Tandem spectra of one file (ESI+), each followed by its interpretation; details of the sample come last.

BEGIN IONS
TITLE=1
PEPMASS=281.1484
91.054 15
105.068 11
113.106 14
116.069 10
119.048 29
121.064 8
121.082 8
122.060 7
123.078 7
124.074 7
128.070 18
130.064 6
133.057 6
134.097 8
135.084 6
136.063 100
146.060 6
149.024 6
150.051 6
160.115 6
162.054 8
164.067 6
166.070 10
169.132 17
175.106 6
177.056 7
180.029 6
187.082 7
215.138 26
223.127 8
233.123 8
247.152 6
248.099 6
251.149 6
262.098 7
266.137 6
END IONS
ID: Candidate ion formulas, none certain: C14H21N2O4+ (81% of fragment height). Fragments with one fitting formula: 116.069 C5H10NO2+, 113.106 C6H13N2+. RT 0.7 min.

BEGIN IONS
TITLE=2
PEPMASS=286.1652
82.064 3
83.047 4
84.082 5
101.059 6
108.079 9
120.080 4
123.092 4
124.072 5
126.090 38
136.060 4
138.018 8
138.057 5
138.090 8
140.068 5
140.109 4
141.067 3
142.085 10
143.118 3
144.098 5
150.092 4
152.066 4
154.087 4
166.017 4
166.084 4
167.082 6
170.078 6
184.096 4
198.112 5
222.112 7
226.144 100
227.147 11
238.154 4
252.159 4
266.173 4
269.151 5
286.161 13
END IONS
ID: Best ion formula, uncertain: C14H24NO5+. Confidence 0.56. RT 0.6 min.
Fragment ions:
- m/z 286.161 C14H24NO5+ (precursor)
- m/z 226.144 C12H20NO3+ loss of C2H4O2
- m/z 222.112 C12H16NO3+ loss of C2H8O2
- m/z 198.112 C10H16NO3+ loss of C4H8O2
- m/z 184.096 C9H14NO3+
- m/z 142.085 C7H12NO2+
- m/z 140.068 C7H10NO2+
- m/z 138.090 C8H12NO+
- m/z 138.018 C6H4NO3+
- m/z 136.060 C4H10NO4+
- m/z 126.090 C7H12NO+
- m/z 120.080 C8H10N+
- m/z 108.079 C7H10N+
- m/z 101.059 C5H9O2+
- m/z 84.082 C5H10N+
Ranked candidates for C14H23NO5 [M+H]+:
- CC(=O)OCC1CCCN1C(=O)C(C)CC(C)C(=O)O: 10%
- something else: 90%

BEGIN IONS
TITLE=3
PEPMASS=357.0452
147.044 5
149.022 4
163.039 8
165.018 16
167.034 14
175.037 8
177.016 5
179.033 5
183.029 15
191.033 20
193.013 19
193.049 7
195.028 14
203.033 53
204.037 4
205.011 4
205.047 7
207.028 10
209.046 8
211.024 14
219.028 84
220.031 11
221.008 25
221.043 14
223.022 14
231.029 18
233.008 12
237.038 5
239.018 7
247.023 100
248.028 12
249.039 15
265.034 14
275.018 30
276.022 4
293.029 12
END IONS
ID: Likely Chebulic acid, O=C(O)CC(C(=O)O)C1c2c(cc(O)c(O)c2O)C(=O)OC1C(=O)O or a close isomer (C14H12O11, [M+H]+). Confidence 0.76. RT 0.3 min.
Fragment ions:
- m/z 293.029 C13H9O8+ loss of CH2O2 + H2O
- m/z 275.018 C13H7O7+ loss of CH6O4
- m/z 265.034 C12H9O7+ loss of C2H4O4
- m/z 249.039 C12H9O6+
- m/z 247.023 C12H7O6+
- m/z 239.018 C10H7O7+
- m/z 237.038 C11H9O6+
- m/z 231.029 C12H7O5+
- m/z 223.022 C10H7O6+
- m/z 221.043 C11H9O5+
- m/z 219.028 C11H7O5+
- m/z 211.024 C9H7O6+
- m/z 209.046 C10H9O5+
- m/z 207.028 C10H7O5+
- m/z 205.047 C11H9O4+
- m/z 203.033 C11H7O4+
- m/z 195.028 C9H7O5+
- m/z 193.049 C10H9O4+
- m/z 193.013 C9H5O5+
- m/z 191.033 C10H7O4+
- m/z 183.029 C8H7O5+
- m/z 179.033 C9H7O4+
- m/z 177.016 C9H5O4+
- m/z 175.037 C10H7O3+
- m/z 167.034 C8H7O4+
- m/z 165.018 C8H5O4+
- m/z 163.039 C9H7O3+
- m/z 147.044 C9H7O2+
Ranked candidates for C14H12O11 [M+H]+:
- Chebulic acid, O=C(O)CC(C(=O)O)C1c2c(cc(O)c(O)c2O)C(=O)OC1C(=O)O: 18%
- O=COC1OC(=O)c2cc(O)c(O)c(O)c2C1C(CC(=O)O)C(=O)O: 6%
- O=COC(CC(=O)O)C1c2c(cc(O)c(O)c2O)C(=O)OC1C(=O)O: 3%
- something else: 73%

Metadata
Source: Ceratotherium simum simum
Acquired on: maXis
Preparation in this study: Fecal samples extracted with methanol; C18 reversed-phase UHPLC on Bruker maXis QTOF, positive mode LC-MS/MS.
Material: feces
Extract: methanol
Method: C18 UHPLC, Bruker maXis QTOF, positive mode
Title: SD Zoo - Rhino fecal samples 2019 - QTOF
